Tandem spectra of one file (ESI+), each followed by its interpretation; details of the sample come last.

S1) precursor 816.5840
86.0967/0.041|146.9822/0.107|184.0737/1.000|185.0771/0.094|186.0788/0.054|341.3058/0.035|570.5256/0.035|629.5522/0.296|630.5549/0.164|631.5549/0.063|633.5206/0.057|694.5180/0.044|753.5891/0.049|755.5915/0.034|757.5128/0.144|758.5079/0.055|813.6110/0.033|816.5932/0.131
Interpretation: Best ion formula, uncertain: C46H84NNaO7P+. Another ion of the same compound would help confirm this. Confidence 0.68. Retention time: 511 s.
Assigned peaks: m/z 86.0967 C5H12N+; m/z 146.9822 C2H5NaO4P+; m/z 629.5522 C41H73O4+; m/z 757.5128 C43H75NaO7P+ (C3H9N lost); m/z 758.5079 C42H74NNaO7P+ (C4H10 lost); m/z 816.5932 C46H84NNaO7P+ precursor

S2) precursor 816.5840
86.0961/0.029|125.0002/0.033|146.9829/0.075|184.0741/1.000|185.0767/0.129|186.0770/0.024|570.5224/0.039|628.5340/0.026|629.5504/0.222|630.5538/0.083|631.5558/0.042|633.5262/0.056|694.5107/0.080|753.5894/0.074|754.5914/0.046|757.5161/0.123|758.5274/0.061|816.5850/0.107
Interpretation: Best ion formula, uncertain: C46H84NNaO7P+. Class: Glycerophospholipids. Confidence 0.85. Retention time: 523 s.
Assigned peaks: m/z 633.5262 C43H69O3+; m/z 757.5161 C43H75NaO7P+ (C3H9N lost); m/z 816.5850 C46H84NNaO7P+ precursor

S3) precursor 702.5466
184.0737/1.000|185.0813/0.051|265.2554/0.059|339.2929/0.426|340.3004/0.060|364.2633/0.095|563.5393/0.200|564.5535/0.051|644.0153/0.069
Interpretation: Best ion formula, uncertain: C39H77NO7P+. Class: Glycerophospholipids. This scan alone may not settle the call. Confidence 0.73. Retention time: 515 s.
Assigned peaks: m/z 184.0737 C5H15NO4P+; m/z 185.0813 C9H13O4+; m/z 339.2929 C24H37N+•; m/z 340.3004 C24H38N+; m/z 364.2633 C25H34NO+; m/z 563.5393 C37H71O3+

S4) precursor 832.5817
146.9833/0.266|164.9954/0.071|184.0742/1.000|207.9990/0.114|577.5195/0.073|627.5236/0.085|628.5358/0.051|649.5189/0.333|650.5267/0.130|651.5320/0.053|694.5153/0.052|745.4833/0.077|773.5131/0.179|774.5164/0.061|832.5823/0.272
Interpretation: Best ion formula, uncertain: C46H84NNaO8P+. Class: Glycerophospholipids. Confidence 0.61. Retention time: 507 s.
Assigned peaks: m/z 146.9833 C4H4O4P+; m/z 207.9990 C3H8NNaO6P+; m/z 577.5195 C37H69O4+; m/z 832.5823 C46H84NNaO8P+ precursor

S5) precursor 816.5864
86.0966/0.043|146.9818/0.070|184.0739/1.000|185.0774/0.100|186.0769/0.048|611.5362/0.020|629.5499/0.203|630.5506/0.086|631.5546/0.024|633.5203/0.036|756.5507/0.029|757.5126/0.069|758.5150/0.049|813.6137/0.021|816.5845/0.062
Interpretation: Best ion formula, uncertain: C46H84NNaO7P+. Class: Glycerophospholipids. Confidence 0.85. Retention time: 557 s.
Assigned peaks: m/z 86.0966 C5H12N+; m/z 146.9818 C2H5NaO4P+; m/z 757.5126 C43H75NaO7P+ (C3H9N lost); m/z 816.5845 C46H84NNaO7P+ precursor

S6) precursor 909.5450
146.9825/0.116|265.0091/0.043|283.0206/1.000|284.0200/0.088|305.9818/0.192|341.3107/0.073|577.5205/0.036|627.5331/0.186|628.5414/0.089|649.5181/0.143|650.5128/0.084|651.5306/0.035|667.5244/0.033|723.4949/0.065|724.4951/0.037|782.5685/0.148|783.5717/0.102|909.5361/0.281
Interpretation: C47H83NaO13P+; most likely C47H83O13P as [M+Na]+. No structure assigned. Class: Glycerophospholipids. Confidence 0.81. Retention time: 569 s.
Assigned peaks: m/z 146.9825 C2H5NaO4P+; m/z 265.0091 C6H11NaO8P+; m/z 783.5717 C46H80NaO8+; m/z 909.5361 C47H83NaO13P+ precursor

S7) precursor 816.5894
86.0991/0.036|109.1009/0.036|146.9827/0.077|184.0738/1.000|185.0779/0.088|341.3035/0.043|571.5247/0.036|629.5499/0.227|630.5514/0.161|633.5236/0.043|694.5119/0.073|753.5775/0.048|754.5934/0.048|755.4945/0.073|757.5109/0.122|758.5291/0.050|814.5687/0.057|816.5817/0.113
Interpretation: Best ion formula, uncertain: C46H84NNaO7P+. Class: Glycerophospholipids. Confidence 0.85. Retention time: 496 s.
Assigned peaks: m/z 146.9827 C2H5NaO4P+; m/z 816.5817 C46H84NNaO7P+ precursor

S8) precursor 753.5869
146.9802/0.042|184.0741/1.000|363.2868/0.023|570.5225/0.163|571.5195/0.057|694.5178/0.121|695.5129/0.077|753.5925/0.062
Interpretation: Best ion formula, uncertain: C41H83N2NaO6P+. Class: Sphingolipids. Confidence 0.81. Retention time: 488 s.
Assigned peaks: m/z 694.5178 C38H74NNaO6P+ (C3H9N lost); m/z 695.5129 C37H73N2NaO6P+ (C4H10 lost); m/z 753.5925 C41H83N2NaO6P+ precursor

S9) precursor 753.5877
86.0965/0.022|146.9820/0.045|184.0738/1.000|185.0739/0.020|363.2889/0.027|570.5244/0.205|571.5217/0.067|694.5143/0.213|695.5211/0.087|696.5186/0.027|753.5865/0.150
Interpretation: Best ion formula, uncertain: C41H83N2NaO6P+. Class: Sphingolipids. Confidence 0.81. Retention time: 544 s.
Assigned peaks: m/z 146.9820 C2H5NaO4P+; m/z 694.5143 C38H74NNaO6P+ (C3H9N lost); m/z 753.5865 C41H83N2NaO6P+ precursor

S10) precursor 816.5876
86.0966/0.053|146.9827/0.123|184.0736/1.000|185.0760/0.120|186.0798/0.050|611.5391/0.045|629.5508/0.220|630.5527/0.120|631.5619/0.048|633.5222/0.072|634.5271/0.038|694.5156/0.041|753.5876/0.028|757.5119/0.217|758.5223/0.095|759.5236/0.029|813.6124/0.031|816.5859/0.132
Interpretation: Best ion formula, uncertain: C46H84NNaO7P+. Class: Glycerophospholipids. This scan alone may not settle the call. Confidence 0.81. Retention time: 541 s.
Assigned peaks: m/z 86.0966 C5H12N+; m/z 146.9827 C2H5NaO4P+; m/z 631.5619 C39H76NaO4+; m/z 757.5119 C43H75NaO7P+ (C3H9N lost); m/z 816.5859 C46H84NNaO7P+ precursor

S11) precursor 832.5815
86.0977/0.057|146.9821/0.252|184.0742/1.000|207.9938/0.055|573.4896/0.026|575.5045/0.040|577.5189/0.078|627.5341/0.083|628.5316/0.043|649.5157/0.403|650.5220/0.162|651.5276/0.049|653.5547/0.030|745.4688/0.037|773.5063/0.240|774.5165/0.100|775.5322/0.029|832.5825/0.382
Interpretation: Best ion formula, uncertain: C46H84NNaO8P+. Class: Glycerophospholipids. Confidence 0.61. Retention time: 539 s.
Assigned peaks: m/z 146.9821 C2H5NaO4P+; m/z 628.5316 C40H70NO4+; m/z 773.5063 C43H75NaO8P+ (C3H9N lost); m/z 774.5165 C43H76NaO8P+•; m/z 832.5825 C46H84NNaO8P+ precursor

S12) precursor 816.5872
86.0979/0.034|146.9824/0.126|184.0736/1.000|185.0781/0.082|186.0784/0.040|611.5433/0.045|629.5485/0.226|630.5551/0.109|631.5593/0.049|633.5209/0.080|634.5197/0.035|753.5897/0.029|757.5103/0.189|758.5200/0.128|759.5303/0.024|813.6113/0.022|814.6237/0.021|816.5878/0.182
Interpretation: Best ion formula, uncertain: C46H84NNaO7P+. Class: Glycerophospholipids. Confidence 0.85. Retention time: 539 s.
Assigned peaks: m/z 146.9824 C2H5NaO4P+; m/z 758.5200 C43H76NaO7P+•

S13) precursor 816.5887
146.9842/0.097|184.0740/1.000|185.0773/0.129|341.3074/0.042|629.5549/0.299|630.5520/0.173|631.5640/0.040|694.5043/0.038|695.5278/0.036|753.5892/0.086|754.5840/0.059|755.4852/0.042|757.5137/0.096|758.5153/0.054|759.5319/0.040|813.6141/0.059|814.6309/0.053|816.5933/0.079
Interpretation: Best ion formula, uncertain: C46H84NNaO7P+. Another ion of the same compound would help confirm this. Confidence 0.70. Retention time: 504 s.
Assigned peaks: m/z 146.9842 C4H4O4P+; m/z 629.5549 C44H71NO+•; m/z 757.5137 C43H75NaO7P+ (C3H9N lost); m/z 759.5319 C43H77NaO7P+ (C3H7N lost); m/z 816.5933 C46H84NNaO7P+ precursor

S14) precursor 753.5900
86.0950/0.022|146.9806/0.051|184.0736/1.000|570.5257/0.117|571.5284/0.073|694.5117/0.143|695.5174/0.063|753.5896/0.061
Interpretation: Best ion formula, uncertain: C41H83N2NaO6P+. Class: Sphingolipids. Confidence 0.81. Retention time: 491 s.
Assigned peaks: m/z 570.5257 C38H68NO2+; m/z 753.5896 C41H83N2NaO6P+ precursor

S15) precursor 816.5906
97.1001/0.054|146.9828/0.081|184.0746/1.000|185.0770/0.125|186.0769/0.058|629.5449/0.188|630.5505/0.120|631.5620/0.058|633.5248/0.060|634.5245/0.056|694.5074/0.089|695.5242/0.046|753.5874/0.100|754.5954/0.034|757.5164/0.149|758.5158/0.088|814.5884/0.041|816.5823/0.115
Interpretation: Best ion formula, uncertain: C46H84NNaO7P+. Retention time: 513 s.

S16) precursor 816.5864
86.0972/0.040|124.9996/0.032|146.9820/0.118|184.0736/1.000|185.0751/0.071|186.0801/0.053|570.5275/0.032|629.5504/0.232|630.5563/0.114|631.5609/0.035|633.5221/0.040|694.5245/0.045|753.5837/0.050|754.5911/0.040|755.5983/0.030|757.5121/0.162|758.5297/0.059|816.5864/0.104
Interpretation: Best ion formula, uncertain: C46H84NNaO7P+. Class: Glycerophospholipids. Confidence 0.85. Retention time: 521 s.
Assigned peaks: m/z 146.9820 C2H5NaO4P+; m/z 757.5121 C43H75NaO7P+ (C3H9N lost); m/z 816.5864 C46H84NNaO7P+ precursor

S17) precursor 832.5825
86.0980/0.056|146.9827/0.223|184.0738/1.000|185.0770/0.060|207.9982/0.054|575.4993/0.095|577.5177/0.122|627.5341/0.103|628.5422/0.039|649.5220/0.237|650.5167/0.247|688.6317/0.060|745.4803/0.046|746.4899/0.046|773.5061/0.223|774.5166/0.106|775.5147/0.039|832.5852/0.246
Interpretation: Best ion formula, uncertain: C46H84NNaO8P+. Class: Glycerophospholipids. Confidence 0.61. Retention time: 513 s.
Assigned peaks: m/z 146.9827 C2H5NaO4P+; m/z 207.9982 C3H8NNaO6P+; m/z 575.4993 C35H68NaO4+; m/z 649.5220 C43H69O4+; m/z 745.4803 C41H71NaO8P+ (C5H13N lost); m/z 774.5166 C43H76NaO8P+•; m/z 832.5852 C46H84NNaO8P+ precursor

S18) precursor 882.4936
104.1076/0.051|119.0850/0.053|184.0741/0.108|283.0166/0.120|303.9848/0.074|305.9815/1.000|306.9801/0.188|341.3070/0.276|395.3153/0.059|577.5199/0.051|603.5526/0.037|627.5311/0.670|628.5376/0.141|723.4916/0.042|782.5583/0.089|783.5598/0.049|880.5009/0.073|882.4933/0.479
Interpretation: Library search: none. No confident formula. Retention time: 566 s.

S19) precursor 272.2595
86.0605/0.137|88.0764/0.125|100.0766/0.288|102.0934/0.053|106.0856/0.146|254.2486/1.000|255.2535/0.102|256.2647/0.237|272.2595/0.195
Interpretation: C16H34NO2+; most likely C16H33NO2 as [M+H]+. No structure assigned. Confidence 0.78. Retention time: 363 s.
Ranked candidates for C16H33NO2 [M+H]+: CCCCCCCCCCCCN1CCOC(O)C1 (in silico): 11%; none of these: 89%
Assigned peaks: m/z 86.0605 C4H8NO+; m/z 88.0764 C4H10NO+; m/z 100.0766 C5H10NO+; m/z 106.0856 C4H12NO2+; m/z 254.2486 C16H32NO+ (H2O lost); m/z 272.2595 C16H34NO2+ precursor

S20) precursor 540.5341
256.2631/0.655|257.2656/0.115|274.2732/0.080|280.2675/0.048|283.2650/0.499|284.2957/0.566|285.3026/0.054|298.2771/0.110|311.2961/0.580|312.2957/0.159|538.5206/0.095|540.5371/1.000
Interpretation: The ion is C34H70NO3+. Retention time: 549 s.

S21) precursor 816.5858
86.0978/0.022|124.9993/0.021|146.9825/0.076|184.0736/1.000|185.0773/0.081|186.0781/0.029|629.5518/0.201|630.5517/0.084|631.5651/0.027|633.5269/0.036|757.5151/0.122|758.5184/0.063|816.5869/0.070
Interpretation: Best ion formula, uncertain: C46H84NNaO7P+. Class: Glycerophospholipids. Confidence 0.85. Retention time: 572 s.
Assigned peaks: m/z 146.9825 C2H5NaO4P+; m/z 629.5518 C41H73O4+; m/z 757.5151 C43H75NaO7P+ (C3H9N lost); m/z 816.5869 C46H84NNaO7P+ precursor

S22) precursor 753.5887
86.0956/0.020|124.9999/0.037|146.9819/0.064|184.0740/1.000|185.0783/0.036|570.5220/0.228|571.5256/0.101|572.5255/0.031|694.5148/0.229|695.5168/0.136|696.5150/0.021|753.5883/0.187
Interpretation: Best ion formula, uncertain: C41H83N2NaO6P+. Class: Sphingolipids. Confidence 0.81. Retention time: 512 s.
Assigned peaks: m/z 146.9819 C2H5NaO4P+; m/z 570.5220 C36H69NNaO2+; m/z 694.5148 C38H74NNaO6P+ (C3H9N lost); m/z 753.5883 C41H83N2NaO6P+ precursor

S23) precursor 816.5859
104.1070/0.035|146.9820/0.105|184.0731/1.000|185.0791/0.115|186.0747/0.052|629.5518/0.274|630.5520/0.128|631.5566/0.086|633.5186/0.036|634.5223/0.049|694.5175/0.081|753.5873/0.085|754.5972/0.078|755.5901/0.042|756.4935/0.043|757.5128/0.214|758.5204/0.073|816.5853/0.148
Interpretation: Best ion formula, uncertain: C46H84NNaO7P+. This scan alone may not settle the call. Confidence 0.71. Retention time: 516 s.
Assigned peaks: m/z 146.9820 C2H5NaO4P+; m/z 629.5518 C41H73O4+; m/z 757.5128 C43H75NaO7P+ (C3H9N lost); m/z 816.5853 C46H84NNaO7P+ precursor

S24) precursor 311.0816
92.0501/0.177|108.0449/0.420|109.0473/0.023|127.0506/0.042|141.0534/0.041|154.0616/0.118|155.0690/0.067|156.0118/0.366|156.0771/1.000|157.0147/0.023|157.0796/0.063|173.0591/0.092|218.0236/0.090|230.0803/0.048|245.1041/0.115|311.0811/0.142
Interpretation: [M+H]+ of C12H14N4O4S, probably Sulfadimethoxine, COc1cc(NS(=O)(=O)c2ccc(N)cc2)nc(OC)n1. Class: Benzene and substituted derivatives. Confidence 0.79. Retention time: 277 s.
Ranked candidates for C12H14N4O4S [M+H]+: Sulfadimethoxine, COc1cc(NS(=O)(=O)c2ccc(N)cc2)nc(OC)n1: 79%; sulphamoprine, COc1cc(OC)nc(NS(=O)(=O)c2ccc(N)cc2)n1: 9%; Sulfadoxine, COc1ncnc(NS(=O)(=O)c2ccc(N)cc2)c1OC: 5%; none of these: 7%
Assigned peaks: m/z 92.0501 C6H6N+ (piece *c1ccc(N)cc1); m/z 108.0449 C6H6NO+; m/z 127.0506 C5H7N2O2+; m/z 154.0616 C6H8N3O2+ (piece *Nc1cc(OC)nc(OC)n1); m/z 156.0118 C6H6NO2S+ (piece *S(=O)(=O)c1ccc(N)cc1); m/z 156.0771 C6H10N3O2+ (piece *Nc1cc(OC)nc(OC)n1); m/z 218.0236 C6H8N3O4S+ (piece *S(=O)(=O)Nc1cc(OC)nc(OC)n1); m/z 245.1041 C12H13N4O2+ (H2O2S lost); m/z 311.0811 C12H15N4O4S+ precursor

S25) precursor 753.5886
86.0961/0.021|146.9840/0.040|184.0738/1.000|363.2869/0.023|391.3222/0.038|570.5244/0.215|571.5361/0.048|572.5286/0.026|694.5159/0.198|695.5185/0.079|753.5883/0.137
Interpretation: Best ion formula, uncertain: C41H83N2NaO6P+. Class: Sphingolipids. Confidence 0.81. Retention time: 494 s.
Assigned peaks: m/z 146.9840 C4H4O4P+; m/z 694.5159 C38H74NNaO6P+ (C3H9N lost); m/z 753.5883 C41H83N2NaO6P+ precursor

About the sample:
Source given for the study: food metagenome
Mass spectrometer: maXis
Preparation in this study: Ethanol extraction; C18 reversed-phase UPLC with Bruker maXis Impact QTOF mass spectrometry.
Run details: material: food; method: C18 RP-UPLC, Bruker maXis Impact QTOF; extract: ethanol
Data set: ONR - Human Diet - QTOF
MassIVE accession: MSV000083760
